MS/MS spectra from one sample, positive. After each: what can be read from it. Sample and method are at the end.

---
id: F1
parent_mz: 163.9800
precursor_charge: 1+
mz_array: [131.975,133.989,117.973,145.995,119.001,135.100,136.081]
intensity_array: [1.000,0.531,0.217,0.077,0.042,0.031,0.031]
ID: Reads as inorganic or metal-containing ion. A better scan would help confirm this. Estimated probability 0.78. Eluted at 1.5 min.

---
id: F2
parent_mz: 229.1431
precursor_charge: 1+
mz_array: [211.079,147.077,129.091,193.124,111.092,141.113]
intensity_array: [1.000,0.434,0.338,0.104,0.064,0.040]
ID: Ion formula probably C12H21O4+. A better scan would help confirm this. Some main peaks are unassigned, so the spectrum may be mixed. Eluted at 1.5 min.

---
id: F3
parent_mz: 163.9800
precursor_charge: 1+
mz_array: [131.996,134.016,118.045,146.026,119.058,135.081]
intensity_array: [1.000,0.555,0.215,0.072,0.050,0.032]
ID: Reads as inorganic or metal-containing ion. A better scan would help confirm this. Estimated probability 0.78. Eluted at 1.5 min.

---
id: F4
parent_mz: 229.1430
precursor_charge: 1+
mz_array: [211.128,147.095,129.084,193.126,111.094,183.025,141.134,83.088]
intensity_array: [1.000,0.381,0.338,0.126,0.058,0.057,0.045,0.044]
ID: Ion formula probably C12H21O4+. A better scan would help confirm this. Some main peaks are unassigned, so the spectrum may be mixed. Eluted at 1.5 min.

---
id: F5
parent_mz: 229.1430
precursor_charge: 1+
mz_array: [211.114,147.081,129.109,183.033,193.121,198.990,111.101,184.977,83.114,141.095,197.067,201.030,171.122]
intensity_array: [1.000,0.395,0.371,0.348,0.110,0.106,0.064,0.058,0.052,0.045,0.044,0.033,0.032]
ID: Ion formula probably C12H21O4+. A better scan would help confirm this. Some main peaks are unassigned, so the spectrum may be mixed. Eluted at 1.5 min.

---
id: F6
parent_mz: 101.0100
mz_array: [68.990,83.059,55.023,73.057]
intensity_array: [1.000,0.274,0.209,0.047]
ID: Reads as inorganic or metal-containing ion. A better scan would help confirm this. Estimated probability 0.78. Eluted at 1.5 min.

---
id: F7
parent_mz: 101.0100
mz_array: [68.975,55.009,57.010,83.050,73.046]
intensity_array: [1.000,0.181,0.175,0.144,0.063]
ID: Reads as inorganic or metal-containing ion. A better scan would help confirm this. Estimated probability 0.78. Eluted at 1.5 min.

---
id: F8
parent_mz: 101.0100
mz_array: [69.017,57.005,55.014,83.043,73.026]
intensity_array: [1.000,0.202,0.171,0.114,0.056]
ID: Reads as inorganic or metal-containing ion. A better scan would help confirm this. Estimated probability 0.78. Eluted at 1.5 min.

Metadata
Sample origin: Homo sapiens
Instrument: LTQ Orbitrap Velos (Thermo Scientific)
Preparation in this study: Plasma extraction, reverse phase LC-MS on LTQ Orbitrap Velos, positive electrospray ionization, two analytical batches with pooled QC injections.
Run details: material: maternal plasma
Study: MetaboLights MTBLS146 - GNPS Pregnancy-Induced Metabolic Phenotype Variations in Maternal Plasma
Tags: Homo sapiens
MassIVE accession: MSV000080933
